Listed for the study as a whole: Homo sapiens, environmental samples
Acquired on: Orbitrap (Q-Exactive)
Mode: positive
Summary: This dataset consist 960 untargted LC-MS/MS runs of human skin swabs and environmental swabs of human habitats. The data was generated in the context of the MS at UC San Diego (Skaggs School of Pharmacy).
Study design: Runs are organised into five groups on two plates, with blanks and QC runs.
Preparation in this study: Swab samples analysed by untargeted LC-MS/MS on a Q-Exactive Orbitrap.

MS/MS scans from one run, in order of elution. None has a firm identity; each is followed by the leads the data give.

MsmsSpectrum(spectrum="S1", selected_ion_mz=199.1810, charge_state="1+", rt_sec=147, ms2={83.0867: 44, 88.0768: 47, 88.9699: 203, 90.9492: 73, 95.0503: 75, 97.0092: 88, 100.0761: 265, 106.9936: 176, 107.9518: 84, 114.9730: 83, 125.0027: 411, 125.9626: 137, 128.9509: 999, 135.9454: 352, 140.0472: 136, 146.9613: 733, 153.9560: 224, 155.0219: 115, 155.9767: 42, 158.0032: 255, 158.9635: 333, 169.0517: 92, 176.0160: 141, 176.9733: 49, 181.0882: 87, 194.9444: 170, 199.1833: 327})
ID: Tentative composition C11H23N2O+. The call may need more than this one scan. Some main peaks are unassigned, so the spectrum may be mixed.

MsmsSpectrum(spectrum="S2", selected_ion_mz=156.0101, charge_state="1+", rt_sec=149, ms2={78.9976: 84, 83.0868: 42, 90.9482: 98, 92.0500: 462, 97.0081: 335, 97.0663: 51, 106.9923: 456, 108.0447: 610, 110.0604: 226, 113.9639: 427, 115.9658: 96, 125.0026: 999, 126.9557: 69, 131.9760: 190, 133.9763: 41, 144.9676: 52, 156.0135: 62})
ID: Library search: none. Formula: undetermined. Neutral losses: C3H6 to 113.9639. Fragments with one fitting formula: 108.0447 C6H6NO+, 92.0500 C6H6N+.

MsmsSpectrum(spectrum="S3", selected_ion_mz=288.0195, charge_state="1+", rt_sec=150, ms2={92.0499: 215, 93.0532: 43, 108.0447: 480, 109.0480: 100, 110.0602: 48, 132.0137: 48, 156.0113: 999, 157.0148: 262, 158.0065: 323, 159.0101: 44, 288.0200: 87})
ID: [M+H]+ of C10H10ClN3O3S; best candidate, uncertain: Cc1onc(NS(=O)(=O)c2ccc(N)cc2)c1Cl.
Candidates for C10H10ClN3O3S [M+H]+, with the chance of each: Cc1onc(NS(=O)(=O)c2ccc(N)cc2)c1Cl (0.67); other (0.33)
Peak assignments: m/z 288.0200 precursor; m/z 156.0113 C6H6NO2S+; m/z 110.0602 C6H8NO+; m/z 108.0447 C6H6NO+; m/z 92.0499 C6H6N+

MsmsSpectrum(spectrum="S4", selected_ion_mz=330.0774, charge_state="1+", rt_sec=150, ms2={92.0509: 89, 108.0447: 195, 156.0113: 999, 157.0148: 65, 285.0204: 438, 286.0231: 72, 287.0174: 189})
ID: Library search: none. Formula: undetermined. Neutral losses: C2H7N to 285.0204. Fragments with one fitting formula: 108.0447 C6H6NO+.

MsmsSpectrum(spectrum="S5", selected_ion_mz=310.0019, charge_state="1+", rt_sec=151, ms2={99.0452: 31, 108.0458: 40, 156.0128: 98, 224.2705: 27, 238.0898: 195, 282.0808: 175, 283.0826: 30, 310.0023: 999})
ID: The ion is C10H10ClN3NaO3S+. Another ion of the same compound would help confirm this.

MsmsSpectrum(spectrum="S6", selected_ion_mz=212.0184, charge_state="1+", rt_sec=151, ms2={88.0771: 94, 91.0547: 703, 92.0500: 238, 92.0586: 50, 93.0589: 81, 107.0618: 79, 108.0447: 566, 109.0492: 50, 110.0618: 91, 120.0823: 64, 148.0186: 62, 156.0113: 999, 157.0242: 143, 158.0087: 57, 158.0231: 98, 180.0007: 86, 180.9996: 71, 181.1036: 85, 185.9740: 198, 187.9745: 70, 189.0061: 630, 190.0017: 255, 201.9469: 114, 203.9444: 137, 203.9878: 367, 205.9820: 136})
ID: Likely iron adduct ion: FeC8H14NS+.

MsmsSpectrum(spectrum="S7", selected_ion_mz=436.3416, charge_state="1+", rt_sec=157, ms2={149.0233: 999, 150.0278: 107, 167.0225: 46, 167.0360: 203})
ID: Tentative composition C26H46NO4+. This scan alone may not settle the call.
Peak assignments: m/z 149.0233 C8H5O3+

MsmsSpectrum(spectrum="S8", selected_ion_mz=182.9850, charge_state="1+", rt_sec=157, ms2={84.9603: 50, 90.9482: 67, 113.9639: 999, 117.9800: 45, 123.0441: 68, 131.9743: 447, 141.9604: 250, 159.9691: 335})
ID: Reads as inorganic or metal-containing ion.
